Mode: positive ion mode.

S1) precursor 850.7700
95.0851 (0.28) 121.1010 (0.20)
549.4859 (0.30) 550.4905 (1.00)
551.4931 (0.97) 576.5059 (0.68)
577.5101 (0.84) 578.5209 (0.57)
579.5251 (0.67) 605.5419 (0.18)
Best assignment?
Tentative composition C53H102NO6+. The selected precursor is its M+2 isotope peak. tR 1660 s.

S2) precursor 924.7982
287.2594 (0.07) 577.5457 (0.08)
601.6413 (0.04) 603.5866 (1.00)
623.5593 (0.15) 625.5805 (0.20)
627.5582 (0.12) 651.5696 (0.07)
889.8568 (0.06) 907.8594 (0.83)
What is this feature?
Tentative composition C59H106NO6+. tR 1662 s.
Annotated peaks: 603.5866 C44H75+; 623.5593 C39H75O5+; 625.5805 C42H75NO2+•; 627.5582 C41H73NO3+•; 651.5696 C44H75O3+

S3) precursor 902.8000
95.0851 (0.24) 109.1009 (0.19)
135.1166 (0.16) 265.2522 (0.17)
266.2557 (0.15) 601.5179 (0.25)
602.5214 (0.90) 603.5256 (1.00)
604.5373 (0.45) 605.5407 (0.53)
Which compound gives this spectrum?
Low-mass fragments fit 135.1166 C10H15+, 109.1009 C8H13+, 95.0851 C7H11+. tR 1664 s.

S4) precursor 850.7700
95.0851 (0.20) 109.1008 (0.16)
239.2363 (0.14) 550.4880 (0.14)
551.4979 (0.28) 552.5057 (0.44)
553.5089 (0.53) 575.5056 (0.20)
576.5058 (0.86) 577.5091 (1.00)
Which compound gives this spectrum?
Tentative composition C53H102NO6+. The selected precursor is its M+2 isotope peak. tR 1669 s.

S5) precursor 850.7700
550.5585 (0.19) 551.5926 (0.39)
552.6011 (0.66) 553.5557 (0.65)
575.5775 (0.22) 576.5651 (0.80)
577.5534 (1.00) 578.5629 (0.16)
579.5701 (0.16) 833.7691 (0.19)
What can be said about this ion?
Tentative composition C53H102NO6+. The selected precursor is its M+2 isotope peak. tR 1670 s.

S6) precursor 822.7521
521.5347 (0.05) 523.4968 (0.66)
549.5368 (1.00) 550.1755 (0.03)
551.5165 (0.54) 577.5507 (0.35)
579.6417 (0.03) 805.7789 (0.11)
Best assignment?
Tentative composition C51H100NO6+. tR 1670 s.

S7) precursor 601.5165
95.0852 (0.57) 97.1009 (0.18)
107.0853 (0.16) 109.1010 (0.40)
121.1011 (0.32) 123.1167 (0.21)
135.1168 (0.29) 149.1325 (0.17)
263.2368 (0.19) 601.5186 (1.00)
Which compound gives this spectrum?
Ion C39H69O4+, likely [M+H-H2O]+ of C39H70O5; structure open. tR 1675 s.
Annotated peaks: 95.0852 C7H11+; 97.1009 C7H13+; 107.0853 C8H11+; 109.1010 C8H13+; 121.1011 C9H13+; 123.1167 C9H15+; 135.1168 C10H15+; 149.1325 C11H17+; 263.2368 C18H31O+; 601.5186 C39H69O4+ (precursor)

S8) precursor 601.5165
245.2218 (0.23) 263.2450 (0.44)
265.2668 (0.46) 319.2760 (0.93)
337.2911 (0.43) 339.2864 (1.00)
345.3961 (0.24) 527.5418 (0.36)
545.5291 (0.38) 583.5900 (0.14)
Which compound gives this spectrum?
Tentative composition C39H69O4+. tR 1675 s.

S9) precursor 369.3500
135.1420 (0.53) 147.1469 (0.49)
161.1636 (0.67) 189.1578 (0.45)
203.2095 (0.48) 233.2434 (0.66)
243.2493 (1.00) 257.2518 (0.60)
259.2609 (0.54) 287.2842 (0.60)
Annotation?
Tentative composition C27H45+. A better scan would help confirm this. Much of the strong signal is not assigned to this ion. tR 1677 s.

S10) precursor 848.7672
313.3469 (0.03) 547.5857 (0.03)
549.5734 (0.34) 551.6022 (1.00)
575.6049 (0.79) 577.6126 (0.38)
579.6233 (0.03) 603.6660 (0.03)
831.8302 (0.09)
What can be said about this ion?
Tentative composition C53H102NO6+. A better scan would help confirm this. tR 1677 s.

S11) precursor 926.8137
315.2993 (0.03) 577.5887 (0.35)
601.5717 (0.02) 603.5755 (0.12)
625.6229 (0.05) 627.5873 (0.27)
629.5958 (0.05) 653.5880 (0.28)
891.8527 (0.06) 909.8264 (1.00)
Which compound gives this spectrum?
Tentative composition C59H108NO6+. A better scan would help confirm this. tR 1678 s.

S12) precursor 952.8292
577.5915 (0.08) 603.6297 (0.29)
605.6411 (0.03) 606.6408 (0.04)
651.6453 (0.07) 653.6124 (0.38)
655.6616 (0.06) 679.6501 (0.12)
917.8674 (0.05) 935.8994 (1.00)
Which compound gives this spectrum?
Composition C61H110NO6+; not identified further. A better scan would help confirm this. Much of the strong signal is not assigned to this ion. tR 1681 s.

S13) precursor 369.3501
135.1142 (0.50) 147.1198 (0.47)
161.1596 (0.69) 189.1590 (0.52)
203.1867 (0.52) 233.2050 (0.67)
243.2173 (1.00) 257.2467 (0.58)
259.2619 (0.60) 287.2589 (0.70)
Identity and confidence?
Tentative composition C27H45+. A better scan would help confirm this. Much of the strong signal is not assigned to this ion. tR 1685 s.

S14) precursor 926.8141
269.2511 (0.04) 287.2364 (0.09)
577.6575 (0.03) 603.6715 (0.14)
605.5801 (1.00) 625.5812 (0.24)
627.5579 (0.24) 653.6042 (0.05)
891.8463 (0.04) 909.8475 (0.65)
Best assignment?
Composition C59H108NO6+; not identified further. A better scan would help confirm this. tR 1687 s.

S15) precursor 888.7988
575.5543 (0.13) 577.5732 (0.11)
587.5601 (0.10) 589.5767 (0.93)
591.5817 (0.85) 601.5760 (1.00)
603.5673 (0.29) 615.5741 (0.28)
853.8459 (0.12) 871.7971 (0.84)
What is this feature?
Composition C56H106NO6+; not identified further. A better scan would help confirm this. tR 1687 s.
Annotated peaks: 587.5601 C36H75O5+; 601.5760 C37H77O5+; 603.5673 C40H75O3+; 871.7971 C56H105NO5+•

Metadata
Instrument: LTQ Velos ETD
Run type: pooled QC
Method: LC-MS/MS lipidomics positive mode
Title: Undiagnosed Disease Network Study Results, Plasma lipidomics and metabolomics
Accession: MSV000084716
